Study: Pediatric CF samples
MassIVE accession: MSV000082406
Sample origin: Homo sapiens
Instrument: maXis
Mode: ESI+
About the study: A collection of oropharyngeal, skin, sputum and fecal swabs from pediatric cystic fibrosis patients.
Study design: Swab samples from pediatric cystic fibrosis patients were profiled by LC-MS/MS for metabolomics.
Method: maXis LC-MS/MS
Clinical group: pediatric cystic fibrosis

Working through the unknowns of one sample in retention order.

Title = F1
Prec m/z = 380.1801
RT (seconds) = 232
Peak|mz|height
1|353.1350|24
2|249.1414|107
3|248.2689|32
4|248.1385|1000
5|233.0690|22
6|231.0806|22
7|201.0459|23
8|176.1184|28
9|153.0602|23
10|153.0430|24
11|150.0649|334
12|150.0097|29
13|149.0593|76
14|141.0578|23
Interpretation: Likely CCCCCC(=O)Cc1cnc2ccn(C3OC(CO)C(O)C3O)c(=O)n12 (C18H25N3O6, [M+H]+). Class: Pyrimidine nucleosides.
Ranked candidates for C18H25N3O6 [M+H]+: CCCCCC(=O)Cc1cnc2ccn(C3OC(CO)C(O)C3O)c(=O)n12, p=0.73; something else, p=0.27
Peak assignments: 248.1385 C13H18N3O2+; 150.0649 C7H8N3O+; 149.0593 C9H9O2+

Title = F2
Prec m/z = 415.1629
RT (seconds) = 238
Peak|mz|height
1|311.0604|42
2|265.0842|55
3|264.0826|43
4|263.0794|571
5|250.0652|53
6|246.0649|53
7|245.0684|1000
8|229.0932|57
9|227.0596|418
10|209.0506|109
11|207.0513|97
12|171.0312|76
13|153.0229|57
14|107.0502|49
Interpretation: Ranked ion formulas (unconfirmed): C17H27N4O6S+, score 0.09.

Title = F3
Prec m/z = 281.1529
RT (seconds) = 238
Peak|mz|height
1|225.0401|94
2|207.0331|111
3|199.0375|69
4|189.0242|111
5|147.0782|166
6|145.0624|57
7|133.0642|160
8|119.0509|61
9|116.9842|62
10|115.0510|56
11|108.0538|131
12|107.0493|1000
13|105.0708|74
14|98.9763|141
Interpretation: Composition C19H21O2+; not identified further. This scan alone may not settle the call.
Peak assignments: 133.0642 C9H9O+; 107.0493 C7H7O+

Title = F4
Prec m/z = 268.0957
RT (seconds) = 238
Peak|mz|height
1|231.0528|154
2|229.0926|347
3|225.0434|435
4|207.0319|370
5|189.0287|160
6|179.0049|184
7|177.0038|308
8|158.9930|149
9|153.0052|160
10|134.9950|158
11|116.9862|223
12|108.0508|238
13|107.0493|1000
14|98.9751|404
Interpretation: Tentative composition C16H14NO3+.

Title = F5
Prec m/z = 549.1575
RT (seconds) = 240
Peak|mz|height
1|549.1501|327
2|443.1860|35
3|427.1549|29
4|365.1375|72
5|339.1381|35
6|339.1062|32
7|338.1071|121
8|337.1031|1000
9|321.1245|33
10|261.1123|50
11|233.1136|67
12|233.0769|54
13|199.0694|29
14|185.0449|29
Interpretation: Tentatively COc1cc(C(=O)OCC2OC(Oc3cc(OC)c(OC)c(OC)c3)C(O)C(O)C2O)cc(OC)c1O or a related isomer (C24H30O13, [M+Na]+). This ion alone may not settle the call.
Peak assignments: 549.1501 C24H30NaO13+ (precursor); 365.1375 C22H21O5+; 337.1031 C18H18NaO5+; 261.1123 C15H17O4+; 233.1136 C12H18NaO3+; 233.0769 C11H14NaO4+

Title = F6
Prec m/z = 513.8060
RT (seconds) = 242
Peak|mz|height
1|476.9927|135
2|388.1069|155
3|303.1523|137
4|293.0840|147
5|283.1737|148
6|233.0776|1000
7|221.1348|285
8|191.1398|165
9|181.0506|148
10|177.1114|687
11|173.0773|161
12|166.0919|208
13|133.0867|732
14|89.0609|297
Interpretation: No confident match or formula.

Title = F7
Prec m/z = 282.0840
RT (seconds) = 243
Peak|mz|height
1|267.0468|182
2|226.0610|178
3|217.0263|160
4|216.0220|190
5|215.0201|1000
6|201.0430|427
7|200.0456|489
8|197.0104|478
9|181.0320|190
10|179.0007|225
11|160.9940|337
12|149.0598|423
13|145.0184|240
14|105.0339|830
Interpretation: Tentative composition C13H13N3NaO3+.
Peak assignments: 226.0610 C12H8N3O2+; 149.0598 C9H9O2+; 105.0339 C7H5O+

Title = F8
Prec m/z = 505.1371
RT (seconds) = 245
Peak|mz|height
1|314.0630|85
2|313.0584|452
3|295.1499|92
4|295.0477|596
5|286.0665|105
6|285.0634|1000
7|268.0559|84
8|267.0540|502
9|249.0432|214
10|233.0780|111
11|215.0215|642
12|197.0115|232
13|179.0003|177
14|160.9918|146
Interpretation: Ranked ion formulas (unconfirmed): C22H25N4O8S+, score 0.09.
